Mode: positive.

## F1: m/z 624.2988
strong (>30%): 86.060 [C4H8NO+] 171.076 [C7H11N2O3+] 187.108 [C8H15N2O3+] 357.175 [C14H29O10+] 454.228 [C20H32N5O7+] 455.234 624.299 [C27H42N7O10+ precursor]
medium (5-30%): 127.087 [C6H11N2O+] 143.082 [C6H11N2O2+] 155.082 [C7H11N2O2+] 172.080 188.111 244.128 268.128 [C12H18N3O4+] 379.887 381.176 438.197 [C19H28N5O7+] 487.715
Call: Ion formula probably C27H42N7O10+. The call may need more than this one scan. Elutes at 6.5 min.

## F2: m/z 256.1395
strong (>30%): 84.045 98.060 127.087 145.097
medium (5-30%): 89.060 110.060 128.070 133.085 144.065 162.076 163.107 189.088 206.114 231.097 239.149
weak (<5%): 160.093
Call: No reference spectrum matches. Formula: undetermined. Fragments with one fitting formula: 163.107 C6H15N2O3+, 145.097 C6H13N2O2+, 127.087 C6H11N2O+, 89.060 C4H9O2+. Elutes at 9.3 min.

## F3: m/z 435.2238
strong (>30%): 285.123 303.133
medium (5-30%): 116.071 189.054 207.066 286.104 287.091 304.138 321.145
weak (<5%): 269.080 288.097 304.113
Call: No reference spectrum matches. Ranked ion formulas (unconfirmed): C21H31N4O6+ (score 0.36, explains 91%). Fragments with one fitting formula: 116.071 C5H10NO2+. Elutes at 6.3 min.

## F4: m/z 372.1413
strong (>30%): 104.107 [C5H14NO+] 184.073 [C5H15NO4P+]
medium (5-30%): 86.097 [C5H12N+] 124.999 [C2H6O4P+] 185.078 186.185 [C11H24NO+] 339.992 372.142 [C13H27NO9P+ precursor]
Call: C13H27NO9P+; most likely C13H26NO9P as [M+H]+. No structure assigned. Class: Glycerophospholipids. Elutes at 6.2 min.

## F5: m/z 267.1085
strong (>30%): 110.071 [C5H8N3+] 156.077 [C6H10N3O2+] 176.082 [C9H10N3O+ (loss of C2H5NO3)] 221.104 [C10H13N4O2+ (loss of CH2O2)] 249.098 [C11H13N4O3+ (loss of H2O)] 267.108 [C11H15N4O4+ precursor]
medium (5-30%): 76.893 84.044 [C4H6NO+] 89.021 136.062 166.060 [C7H8N3O2+] 177.085 220.981 228.205 250.102
Call: Tentatively O=C1CCC(C(=O)NC(Cc2cnc[nH]2)C(=O)O)N1 or a related isomer (C11H14N4O4, [M+H]+). Elutes at 5.8 min.
Structure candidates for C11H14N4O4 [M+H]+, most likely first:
  O=C1CCC(C(=O)NC(Cc2cnc[nH]2)C(=O)O)N1 0.59
  something else 0.41

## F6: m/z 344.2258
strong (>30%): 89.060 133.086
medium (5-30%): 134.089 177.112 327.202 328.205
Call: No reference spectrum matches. Formula: undetermined. Fragments with one fitting formula: 133.086 C6H13O3+, 89.060 C4H9O2+. Elutes at 12.2 min.

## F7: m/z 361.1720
strong (>30%): 129.102 [C6H13N2O+] 171.113 [C8H15N2O2+]
medium (5-30%): 84.081 [C5H10N+] 153.102 [C8H13N2O+] 191.066 [C6H11N2O5+] 315.134 344.114
weak (<5%): 81.032 81.956 112.075 [C6H10NO+] 130.106 162.132 191.082 [C10H11N2O2+] 193.107 235.073
Call: Ion formula probably C14H25N4O7+. Another ion of the same compound would help confirm this. Elutes at 6.3 min.

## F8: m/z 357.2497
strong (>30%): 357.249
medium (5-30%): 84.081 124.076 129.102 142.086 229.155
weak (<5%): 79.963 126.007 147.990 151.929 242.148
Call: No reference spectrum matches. Ranked ion formulas (unconfirmed): C17H33N4O4+ (score 0.64, explains 70%). The first would be C17H32N4O4 as [M+H]+. If C17H33N4O4+: peaks explained: 229.155 C11H21N2O3+, 142.086 C7H12NO2+, 129.102 C6H13N2O+, 124.076 C7H10NO+, 84.081 C5H10N+. Elutes at 7.6 min.

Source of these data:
Organism: Homo sapiens
MS platform: Q Exactive
Clinical group: cystic fibrosis
Extract: methanol, then water/methanol 4:1
Material: sputum
Method: HILIC positive DDA Q Exactive
Treatment: tobramycin
Title: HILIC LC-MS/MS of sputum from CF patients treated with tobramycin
Keywords: Cystic fibrosis, HILIC, Sputum
